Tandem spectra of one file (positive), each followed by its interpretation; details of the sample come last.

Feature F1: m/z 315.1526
{"peak_list": [[103.051,45],[105.034,192,"C7H5O+"],[106.038,43],[149.059,999,"C9H9O2+"],[150.063,145],[169.060,47,"C10H10NaO+"],[183.111,61],[184.114,45],[199.061,52],[264.199,43]]}
Annotation?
Best ion formula, uncertain: C17H24NaO4+. Confidence 0.54. tR 50 s.
Possible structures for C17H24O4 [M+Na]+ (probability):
  19% 2-octanoyloxyethyl benzoate, CCCCCCCC(=O)OCCOC(=O)c1ccccc1
  5% 2-(2-ethylhexanoyloxy)ethyl benzoate, CCCCC(CC)C(=O)OCCOC(=O)c1ccccc1
  76% something else

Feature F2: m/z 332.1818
{"peak_list": [[105.035,89],[121.067,42],[149.060,999,"C9H9O2+"],[150.063,114],[151.072,96],[169.088,87],[193.083,60,"C11H13O3+"],[199.080,45],[227.180,47,"C17H23+"],[295.189,45],[304.137,44],[315.120,109]]}
What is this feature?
Best ion formula, uncertain: C19H26NO4+. A better scan would help confirm this. Confidence 0.65. tR 102 s.

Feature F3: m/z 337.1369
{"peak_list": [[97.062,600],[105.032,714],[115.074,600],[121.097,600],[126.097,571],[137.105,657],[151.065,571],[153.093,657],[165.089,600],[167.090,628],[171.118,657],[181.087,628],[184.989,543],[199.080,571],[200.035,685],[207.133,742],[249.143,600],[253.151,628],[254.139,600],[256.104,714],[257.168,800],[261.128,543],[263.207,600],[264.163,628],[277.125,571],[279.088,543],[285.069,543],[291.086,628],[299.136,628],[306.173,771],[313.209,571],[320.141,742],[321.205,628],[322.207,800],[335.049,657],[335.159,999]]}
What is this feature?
Best ion formula, uncertain: C19H22NaO4+. Another ion of the same compound would help confirm this. tR 164 s.

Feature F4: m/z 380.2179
{"peak_list": [[95.060,66,"C5H7N2+"],[105.068,74,"C8H9+"],[107.085,94,"C8H11+"],[116.046,66],[121.064,146,"C8H9O+"],[122.057,68],[125.096,111,"C8H13O+"],[126.101,94,"C6H12N3+"],[132.999,68],[149.058,80,"C9H9O2+"],[150.064,248,"C7H8N3O+"],[154.074,77],[165.122,66,"C6H17N2O3+"],[171.101,999,"C9H15O3+"],[172.105,460],[173.107,88],[179.037,66],[185.115,71],[189.111,468,"C9H17O4+"],[190.116,188],[195.097,77,"C6H15N2O5+"],[210.117,68],[219.096,66,"C8H15N2O5+"],[223.094,74,"C12H15O4+"],[235.059,68,"C12H11O5+"],[248.139,896],[249.141,148],[269.141,74],[271.105,66],[285.103,66],[288.109,74],[333.098,68],[335.181,68],[350.171,80,"C17H24N3O5+ (loss of C2H6)"],[363.243,74],[370.207,66]]}
Annotation?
Best ion formula, uncertain: C19H30N3O5+. A better scan would help confirm this. Confidence 0.78. tR 182 s.

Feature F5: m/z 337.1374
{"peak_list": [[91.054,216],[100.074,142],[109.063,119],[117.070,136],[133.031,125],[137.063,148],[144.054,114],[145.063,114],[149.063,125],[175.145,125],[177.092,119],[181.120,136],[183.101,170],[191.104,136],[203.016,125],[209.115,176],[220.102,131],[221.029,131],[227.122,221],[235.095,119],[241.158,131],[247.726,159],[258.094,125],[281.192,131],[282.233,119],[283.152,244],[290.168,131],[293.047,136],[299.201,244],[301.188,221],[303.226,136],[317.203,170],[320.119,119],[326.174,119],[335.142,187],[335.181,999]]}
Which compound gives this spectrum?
Best ion formula, uncertain: C19H22NaO4+. Another ion of the same compound would help confirm this. tR 188 s.

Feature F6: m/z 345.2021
{"peak_list": [[94.971,93],[103.056,119,"C8H7+"],[105.034,408,"C7H5O+"],[105.072,185],[106.036,122],[115.050,67],[121.071,81],[122.035,133],[125.025,72],[127.113,72,"C8H15O+"],[133.065,136,"C9H9O+"],[135.085,67],[137.061,689,"C8H9O2+"],[137.098,67],[138.061,67],[145.101,72,"C11H13+"],[146.116,70],[151.074,162,"C9H11O2+"],[153.086,67],[162.070,67],[163.073,999,"C10H11O2+"],[165.093,70],[170.056,75],[181.049,365,"C9H9O4+"],[185.114,156],[227.127,72,"C12H19O4+"],[228.093,70],[245.092,104],[251.205,84],[263.119,87],[265.117,90],[266.122,90],[295.132,165],[301.085,130],[311.191,93],[325.091,116]]}
What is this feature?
Best ion formula, uncertain: C21H29O4+. A better scan would help confirm this. Confidence 0.72. tR 192 s.

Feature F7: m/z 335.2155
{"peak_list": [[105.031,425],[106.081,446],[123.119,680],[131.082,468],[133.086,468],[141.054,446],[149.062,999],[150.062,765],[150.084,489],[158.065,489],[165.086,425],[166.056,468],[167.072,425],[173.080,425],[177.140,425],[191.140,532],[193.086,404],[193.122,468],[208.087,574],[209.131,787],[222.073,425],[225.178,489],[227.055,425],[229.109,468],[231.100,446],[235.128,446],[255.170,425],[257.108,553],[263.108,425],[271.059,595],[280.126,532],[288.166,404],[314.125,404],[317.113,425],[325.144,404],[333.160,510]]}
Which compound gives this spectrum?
Best ion formula, uncertain: C18H32NaO4+. Another ion of the same compound would help confirm this. tR 224 s.

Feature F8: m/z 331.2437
{"peak_list": [[97.102,42,"C7H13+"],[105.034,128,"C7H5O+"],[106.033,46],[123.085,49],[123.116,40,"C9H15+"],[125.096,327,"C8H13O+"],[133.103,82],[139.113,42,"C9H15O+"],[143.104,158],[149.060,999,"C9H9O2+"],[150.062,74],[152.862,44],[153.090,70,"C9H13O2+"],[156.109,44],[157.122,56,"C9H17O2+"],[163.079,60],[165.131,49],[171.102,704,"C9H15O3+"],[172.103,146],[173.110,75],[173.135,46],[189.112,176,"C9H17O4+"],[197.025,54],[224.108,49],[242.252,44],[251.230,42],[277.182,51],[277.220,90],[279.192,75,"C17H27O3+ (loss of CH8O2)"],[284.221,46],[286.158,60],[295.184,90],[295.229,184],[296.236,46],[312.235,46],[313.198,126]]}
Annotation?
[M+H]+ of C18H34O5; best candidate, uncertain: 9-(9-hydroxynonoxy)-9-oxononanoic acid, O=C(O)CCCCCCCC(=O)OCCCCCCCCCO. Confidence 0.60. tR 280 s.
Possible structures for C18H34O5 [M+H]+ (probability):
  60% 9-(9-hydroxynonoxy)-9-oxononanoic acid, O=C(O)CCCCCCCC(=O)OCCCCCCCCCO
  40% something else

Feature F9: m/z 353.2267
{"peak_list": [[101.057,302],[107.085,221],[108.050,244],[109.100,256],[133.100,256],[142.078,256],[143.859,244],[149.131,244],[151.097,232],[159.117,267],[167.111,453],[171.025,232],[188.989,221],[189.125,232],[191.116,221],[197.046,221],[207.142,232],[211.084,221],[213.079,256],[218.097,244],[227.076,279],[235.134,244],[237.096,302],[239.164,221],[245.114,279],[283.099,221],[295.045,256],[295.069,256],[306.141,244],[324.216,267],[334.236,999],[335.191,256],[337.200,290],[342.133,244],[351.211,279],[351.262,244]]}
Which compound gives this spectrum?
Best ion formula, uncertain: C18H34NaO5+. Another ion of the same compound would help confirm this. tR 281 s.

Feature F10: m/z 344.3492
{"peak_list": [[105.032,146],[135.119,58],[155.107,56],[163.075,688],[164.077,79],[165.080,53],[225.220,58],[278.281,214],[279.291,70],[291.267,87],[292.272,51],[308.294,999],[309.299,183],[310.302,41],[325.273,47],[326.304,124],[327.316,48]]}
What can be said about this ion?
Best ion formula, uncertain: C21H46NO2+. A better scan would help confirm this. Much of the strong signal is not assigned to this ion. tR 315 s.

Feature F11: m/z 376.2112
{"peak_list": [[97.101,40,"C7H13+"],[105.033,260,"C7H5O+"],[132.971,40],[149.060,999,"C9H9O2+"],[149.128,42],[150.063,166],[163.077,42],[241.139,40],[279.115,42],[337.103,63],[374.192,45]]}
Which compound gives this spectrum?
Best ion formula, uncertain: C21H30NO5+. Another ion of the same compound would help confirm this. Confidence 0.86. tR 326 s.

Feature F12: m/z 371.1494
{"peak_list": [[105.034,838,"C7H5O+"],[106.036,171],[123.041,52],[124.968,47],[126.001,47],[132.977,115,"C3HO6+"],[137.096,54,"C9H13O+"],[163.008,49],[163.075,999,"C10H11O2+"],[164.081,99],[165.084,97],[192.987,49],[194.968,49],[211.130,49],[229.004,49],[240.029,49],[257.015,72],[267.002,56],[279.241,54],[283.263,61],[293.071,83],[294.038,52],[308.093,47],[309.099,123],[310.079,47],[310.309,56],[311.092,79,"C18H15O5+ (loss of C3H8O)"],[342.033,47],[353.268,47],[356.315,49],[357.178,70],[369.110,52],[369.150,94]]}
What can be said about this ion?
Best ion formula, uncertain: C21H23O6+. A better scan would help confirm this. Confidence 0.77. tR 365 s.

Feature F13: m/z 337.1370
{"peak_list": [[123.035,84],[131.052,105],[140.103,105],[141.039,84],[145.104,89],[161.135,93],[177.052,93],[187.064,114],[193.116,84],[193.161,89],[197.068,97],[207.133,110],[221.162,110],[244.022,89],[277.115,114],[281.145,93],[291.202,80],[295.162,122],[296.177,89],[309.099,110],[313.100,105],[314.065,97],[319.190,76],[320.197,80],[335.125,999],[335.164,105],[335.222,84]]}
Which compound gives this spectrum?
Best ion formula, uncertain: C19H22NaO4+. Another ion of the same compound would help confirm this. tR 373 s.

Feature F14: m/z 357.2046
{"peak_list": [[105.032,195,"C7H5O+"],[119.049,330,"C8H7O+"],[122.993,67],[162.103,91],[163.075,999,"C10H11O2+"],[164.082,81],[165.086,64],[177.092,145,"C11H13O2+"],[186.132,71],[189.090,64,"C12H13O2+"],[278.225,74],[279.236,54],[312.235,74],[315.162,64],[332.216,67],[338.362,64],[338.691,81],[339.149,67],[353.273,67],[355.366,74]]}
Which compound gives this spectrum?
C22H29O4+; most likely C22H28O4 as [M+H]+. No structure assigned. Confidence 0.71. tR 382 s.

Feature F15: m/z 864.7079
{"peak_list": [[111.120,318],[133.086,564],[135.119,333],[159.104,333],[161.115,318,"C8H17O3+"],[167.092,333],[177.115,594],[215.112,318],[227.163,304,"C13H23O3+"],[251.092,304,"C13H15O5+"],[261.099,333],[265.172,376],[270.993,304],[271.260,362,"C17H35O2+"],[279.195,434,"C17H27O3+"],[305.248,362,"C20H33O2+"],[311.196,391,"C21H27O2+"],[315.296,318],[320.251,304],[329.006,304],[335.231,318,"C24H31O+"],[365.132,333],[485.285,347,"C29H41O6+"],[506.215,362],[509.401,347,"C34H53O3+"],[512.772,362],[622.578,347,"C39H76NO4+"],[642.637,362,"C40H84NO4+"],[668.487,333,"C41H66NO6+"],[712.490,304],[739.998,376],[838.013,304],[840.479,304],[847.599,999],[861.341,333],[862.619,449]]}
Annotation?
Best ion formula, uncertain: C55H94NO6+. Confidence 0.60. tR 392 s.

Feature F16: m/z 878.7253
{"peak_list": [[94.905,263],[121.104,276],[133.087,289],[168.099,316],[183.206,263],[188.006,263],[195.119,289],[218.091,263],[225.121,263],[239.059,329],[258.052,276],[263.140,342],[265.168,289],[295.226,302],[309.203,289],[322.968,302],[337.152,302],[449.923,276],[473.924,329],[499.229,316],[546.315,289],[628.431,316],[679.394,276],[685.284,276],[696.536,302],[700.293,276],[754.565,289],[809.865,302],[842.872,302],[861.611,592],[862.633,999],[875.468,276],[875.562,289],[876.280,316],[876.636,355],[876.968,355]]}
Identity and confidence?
Best ion formula, uncertain: C56H96NO6+. tR 394 s.

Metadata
Species: Homo sapiens
Acquired on: maXis
Study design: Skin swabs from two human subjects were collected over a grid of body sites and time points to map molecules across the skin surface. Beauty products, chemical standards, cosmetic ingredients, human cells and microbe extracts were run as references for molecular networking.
Run details: material: skin swab
Project: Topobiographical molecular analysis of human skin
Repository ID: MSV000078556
